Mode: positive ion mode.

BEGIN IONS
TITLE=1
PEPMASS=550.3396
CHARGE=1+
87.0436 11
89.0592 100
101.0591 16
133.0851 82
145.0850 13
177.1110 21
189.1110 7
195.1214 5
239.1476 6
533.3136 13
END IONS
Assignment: Precursor loses NH3 to 533.3136. Tentatively OCCOCCOCCOCC(COCCOCCO)(COCCOCCO)COCCOCCO or a related isomer (C23H48O13, [M+NH4]+). It comes off at 3.9 min.

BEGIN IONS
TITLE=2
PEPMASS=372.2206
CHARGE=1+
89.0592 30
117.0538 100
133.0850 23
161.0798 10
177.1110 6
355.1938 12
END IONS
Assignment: Precursor loses NH3 to 355.1938. Fragments: 355.1938 C15H31O9+, 133.0850 C6H13O3+, 117.0538 C5H9O3+, 89.0592 C4H9O2+. [M+NH4]+ of C15H30O9, probably COC(=O)COCCOCCOCCOCCOCCOCCO. Class: Carboxylic acids and derivatives. It comes off at 3.9 min.
Structure candidates for C15H30O9 [M+NH4]+, most likely first: COC(=O)COCCOCCOCCOCCOCCOCCO (0.73); O=C(O)CCOCCOCCOCCOCCOCCOCCO (0.05); not listed (0.22)

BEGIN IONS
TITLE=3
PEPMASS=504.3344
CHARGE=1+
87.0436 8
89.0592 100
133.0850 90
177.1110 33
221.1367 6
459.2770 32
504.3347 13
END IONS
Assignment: Precursor loses C2H7N to 459.2770. Fragments: 459.2770 C20H43O11+, 177.1110 C8H17O4+, 133.0850 C6H13O3+, 89.0592 C4H9O2+. [M+NH4]+ of C22H46O11; best candidate, uncertain: CCOCCOCCOCCOCCOCCOCCOCCOCCOCCOCCO. Class: Organooxygen compounds. It comes off at 3.9 min.
Structure candidates for C22H46O11 [M+NH4]+, most likely first: CCOCCOCCOCCOCCOCCOCCOCCOCCOCCOCCO (0.64); OCCOCCOCCOCCOCCCCOCCOCCOCCOCCOCCO (0.03); not listed (0.33)

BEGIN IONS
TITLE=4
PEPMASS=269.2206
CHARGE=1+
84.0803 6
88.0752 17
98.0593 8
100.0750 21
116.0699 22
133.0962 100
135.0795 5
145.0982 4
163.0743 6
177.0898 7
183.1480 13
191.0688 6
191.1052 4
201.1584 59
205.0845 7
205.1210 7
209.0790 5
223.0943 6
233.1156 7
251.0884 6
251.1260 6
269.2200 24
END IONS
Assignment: Precursor loses C5H8 to 201.1584. Ranked ion formulas (unconfirmed): C15H29N2O2+ 0.54. If C15H29N2O2+: assigned ions: 201.1584 C10H21N2O2+, 133.0962 C5H13N2O2+, 116.0699 C5H10NO2+. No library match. It comes off at 3.9 min.

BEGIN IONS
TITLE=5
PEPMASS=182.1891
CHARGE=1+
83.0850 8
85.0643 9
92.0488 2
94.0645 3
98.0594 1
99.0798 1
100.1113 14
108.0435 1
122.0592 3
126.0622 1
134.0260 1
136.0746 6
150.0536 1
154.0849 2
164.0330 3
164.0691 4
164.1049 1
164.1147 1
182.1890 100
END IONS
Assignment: Composition C12H24N+; not identified further. It comes off at 4.0 min.

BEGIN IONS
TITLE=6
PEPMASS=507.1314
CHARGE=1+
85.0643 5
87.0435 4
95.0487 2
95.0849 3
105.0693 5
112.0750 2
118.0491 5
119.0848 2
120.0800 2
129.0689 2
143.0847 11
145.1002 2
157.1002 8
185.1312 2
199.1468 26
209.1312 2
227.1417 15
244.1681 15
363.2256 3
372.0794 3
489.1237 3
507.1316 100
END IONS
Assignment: Low-mass fragments fit 157.1002 C12H13+, 143.0847 C11H11+, 120.0800 C8H10N+, 118.0491 C4H8NO3+, 105.0693 C8H9+, 95.0849 C7H11+, 87.0435 C4H7O2+, 85.0643 C5H9O+. No formula scored well. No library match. It comes off at 4.0 min.

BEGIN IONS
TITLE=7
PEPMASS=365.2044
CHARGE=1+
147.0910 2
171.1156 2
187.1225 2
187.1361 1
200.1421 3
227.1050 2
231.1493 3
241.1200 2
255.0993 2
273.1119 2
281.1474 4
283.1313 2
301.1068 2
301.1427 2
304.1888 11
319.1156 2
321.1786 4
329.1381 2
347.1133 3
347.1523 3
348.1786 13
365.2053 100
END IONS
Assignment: Precursor loses NH3 to 348.1786. Ranked ion formulas (unconfirmed): C19H29N2O5+ 0.91. If C19H29N2O5+: fragment formulas: 348.1786 C19H26NO5+, 321.1786 C17H25N2O4+, 304.1888 C18H26NO3+. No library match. It comes off at 4.0 min.

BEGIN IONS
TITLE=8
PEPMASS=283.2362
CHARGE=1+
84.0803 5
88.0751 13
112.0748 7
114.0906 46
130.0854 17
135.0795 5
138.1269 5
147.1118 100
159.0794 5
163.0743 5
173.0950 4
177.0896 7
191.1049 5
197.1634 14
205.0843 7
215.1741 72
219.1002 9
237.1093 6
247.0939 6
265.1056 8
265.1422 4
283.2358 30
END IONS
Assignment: Precursor loses C5H8 to 215.1741. Low-mass fragments fit 147.1118 C6H15N2O2+, 130.0854 C6H12NO2+, 114.0906 C6H12NO+, 112.0748 C6H10NO+, 88.0751 C4H10NO+. Ranked ion formulas (unconfirmed): C16H31N2O2+ 0.54. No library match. It comes off at 4.0 min.

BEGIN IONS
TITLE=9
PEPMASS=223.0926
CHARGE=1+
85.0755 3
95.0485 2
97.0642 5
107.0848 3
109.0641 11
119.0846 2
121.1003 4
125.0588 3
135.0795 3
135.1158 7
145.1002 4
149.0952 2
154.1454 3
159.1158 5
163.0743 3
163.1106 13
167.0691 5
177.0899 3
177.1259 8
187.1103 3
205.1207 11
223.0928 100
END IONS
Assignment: Ion C10H16NaO4+, likely [M+Na]+ of C10H16O4; structure open. It comes off at 4.1 min.

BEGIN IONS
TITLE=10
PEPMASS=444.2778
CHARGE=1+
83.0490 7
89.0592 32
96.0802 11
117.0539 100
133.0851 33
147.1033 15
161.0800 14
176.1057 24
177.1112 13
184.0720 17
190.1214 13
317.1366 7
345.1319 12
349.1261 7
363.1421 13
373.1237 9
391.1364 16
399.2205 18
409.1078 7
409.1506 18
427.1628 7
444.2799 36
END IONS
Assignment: Precursor loses C2H7N to 399.2205. Best ion formula, uncertain: C19H42NO10+. A better scan would help confirm this. It comes off at 4.2 min.

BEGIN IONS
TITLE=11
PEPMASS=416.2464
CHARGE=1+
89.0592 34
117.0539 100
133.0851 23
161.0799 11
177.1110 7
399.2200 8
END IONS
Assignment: Fragments: 133.0851 C6H13O3+, 117.0539 C5H9O3+, 89.0592 C4H9O2+. Tentatively COC(=O)COCCOCCOCCOCCOCCOCCOCCO or a related isomer (C17H34O10, [M+NH4]+). It comes off at 4.2 min.
Structure candidates for C17H34O10 [M+NH4]+, most likely first: COC(=O)COCCOCCOCCOCCOCCOCCOCCO (0.38); not listed (0.62)

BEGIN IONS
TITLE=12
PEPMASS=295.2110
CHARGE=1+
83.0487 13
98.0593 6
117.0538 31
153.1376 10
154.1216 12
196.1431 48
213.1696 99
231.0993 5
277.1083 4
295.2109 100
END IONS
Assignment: Low-mass fragments fit 154.1216 C9H16NO+, 153.1376 C9H17N2+, 98.0593 C5H8NO+, 83.0487 C5H7O+. No formula scored well. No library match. It comes off at 4.2 min.

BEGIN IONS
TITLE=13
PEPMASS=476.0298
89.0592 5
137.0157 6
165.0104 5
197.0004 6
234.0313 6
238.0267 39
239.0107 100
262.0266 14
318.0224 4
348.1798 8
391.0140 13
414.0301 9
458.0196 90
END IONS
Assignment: Precursor loses H2O to 458.0196. Low-mass fragments fit 89.0592 C4H9O2+. No formula scored well. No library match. It comes off at 4.2 min.

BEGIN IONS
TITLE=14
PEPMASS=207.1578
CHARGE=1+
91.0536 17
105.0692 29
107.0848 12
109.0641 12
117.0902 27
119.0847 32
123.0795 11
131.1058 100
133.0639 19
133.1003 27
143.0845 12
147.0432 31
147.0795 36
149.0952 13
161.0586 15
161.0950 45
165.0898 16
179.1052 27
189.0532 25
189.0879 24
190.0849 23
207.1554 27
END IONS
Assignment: Fragment formulas: 131.1058 C7H15O2+, 119.0847 C9H11+, 117.0902 C6H13O2+, 105.0692 C8H9+. Ion C10H23O4+, likely [M+H]+ of C10H22O4; structure open. It comes off at 4.2 min.

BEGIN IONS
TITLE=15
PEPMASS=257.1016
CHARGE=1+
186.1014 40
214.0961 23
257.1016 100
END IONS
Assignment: Precursor loses HNCO to 214.0961. Fragments: 214.0961 C12H12N3O+, 186.1014 C11H12N3+. [M+H]+ of C13H12N4O2, probably Lumiflavin, Cc1cc2nc3c(O)nc(=O)nc-3n(C)c2cc1C. It comes off at 4.3 min.
Structure candidates for C13H12N4O2 [M+H]+, most likely first: Lumiflavin, Cc1cc2nc3c(O)nc(=O)nc-3n(C)c2cc1C (0.79); not listed (0.21)

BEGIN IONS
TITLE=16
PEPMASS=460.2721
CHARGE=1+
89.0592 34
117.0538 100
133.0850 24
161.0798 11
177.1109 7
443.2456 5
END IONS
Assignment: Main product ions: 161.0798 C7H13O4+, 133.0850 C6H13O3+, 117.0538 C5H9O3+, 89.0592 C4H9O2+. [M+NH4]+ of C19H38O11, probably COC(=O)COCCOCCOCCOCCOCCOCCOCCOCCO. It comes off at 4.4 min.
Structure candidates for C19H38O11 [M+NH4]+, most likely first: COC(=O)COCCOCCOCCOCCOCCOCCOCCOCCO (0.74); O=C(O)CCOCCOCCOCCOCCOCCOCCOCCOCCO (0.05); not listed (0.21)

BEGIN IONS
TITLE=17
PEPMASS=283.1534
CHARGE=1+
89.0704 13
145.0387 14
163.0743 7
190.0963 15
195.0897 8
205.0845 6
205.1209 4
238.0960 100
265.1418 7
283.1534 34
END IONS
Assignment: Probably not a sample metabolite as such: calcium adduct ion, CaC10H26N3O2Na+. It comes off at 4.4 min.

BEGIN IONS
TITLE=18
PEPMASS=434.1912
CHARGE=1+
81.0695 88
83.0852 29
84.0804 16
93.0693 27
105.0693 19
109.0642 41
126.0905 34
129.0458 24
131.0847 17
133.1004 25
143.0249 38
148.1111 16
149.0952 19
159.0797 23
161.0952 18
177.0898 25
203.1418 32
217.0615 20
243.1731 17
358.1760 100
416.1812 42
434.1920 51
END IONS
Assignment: Precursor loses H2O to 416.1812. Low-mass fragments fit 149.0952 C10H13O+, 133.1004 C10H13+, 126.0905 C7H12NO+, 109.0642 C7H9O+, 105.0693 C8H9+, 93.0693 C7H9+, 83.0852 C6H11+, 81.0695 C6H9+. Ranked ion formulas (unconfirmed): C19H33NO8P+ 0.86. Top candidate: [M+H]+ of C19H32NO8P. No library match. It comes off at 4.4 min.

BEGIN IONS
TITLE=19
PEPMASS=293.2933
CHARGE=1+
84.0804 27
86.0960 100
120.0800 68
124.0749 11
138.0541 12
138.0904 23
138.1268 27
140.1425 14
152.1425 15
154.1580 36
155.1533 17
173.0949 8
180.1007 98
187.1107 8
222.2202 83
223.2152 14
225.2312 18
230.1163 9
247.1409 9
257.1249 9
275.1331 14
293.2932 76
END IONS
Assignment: Precursor loses C5H8 to 225.2312. Composition C19H37N2+; not identified further. A better scan would help confirm this. It comes off at 4.4 min.

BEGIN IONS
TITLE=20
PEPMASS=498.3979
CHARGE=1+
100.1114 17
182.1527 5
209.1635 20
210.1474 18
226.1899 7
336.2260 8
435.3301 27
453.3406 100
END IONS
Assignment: Precursor loses C2H7N to 453.3406. Low-mass fragments fit 100.1114 C6H14N+. No formula scored well. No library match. It comes off at 4.5 min.

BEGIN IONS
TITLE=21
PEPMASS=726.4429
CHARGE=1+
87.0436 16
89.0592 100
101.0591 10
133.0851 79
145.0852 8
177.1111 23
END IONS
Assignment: Ion C31H68NO17+, likely [M+NH4]+ of C31H64O17; structure open. It comes off at 4.5 min.
Structure candidates for C31H64O17 [M+NH4]+, most likely first: OCCOCCOCCOCCOCCOCCOCCOCC(O)COCCOCCOCCOCCOCCOCCOCCO (in silico) (0.07); OCCOCCOCCOCCOCCOCCOCCOCCOCC(O)COCCOCCOCCOCCOCCOCCO (in silico) (0.03); not listed (0.90)

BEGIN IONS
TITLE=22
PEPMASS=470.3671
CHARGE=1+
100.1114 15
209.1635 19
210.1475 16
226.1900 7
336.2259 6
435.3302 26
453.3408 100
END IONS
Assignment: Precursor loses NH3 to 453.3408, H2O + NH3 to 435.3302. [M+NH4]+ of C24H44N4O4; best candidate, uncertain: O=C1CCCCC(=O)NCCCCCCNC(=O)CCCCC(=O)NCCCCCCN1. Class: Lactams. It comes off at 4.5 min.
Structure candidates for C24H44N4O4 [M+NH4]+, most likely first: O=C1CCCCC(=O)NCCCCCCNC(=O)CCCCC(=O)NCCCCCCN1 (0.68); not listed (0.32)

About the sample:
Source given for the study: environmental samples
MS platform: Q Exactive
Preparation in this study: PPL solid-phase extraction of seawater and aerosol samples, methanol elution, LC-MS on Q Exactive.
Sample metadata: material: seawater dissolved organic matter; time: bloom 3; extract: PPL solid-phase extraction, methanol elution
Project: IIN - MART2018 Sea Spray Aerosol
Keywords: Aerosol, DOM, Sea Spray Aerosol, Non-targted metabolomics
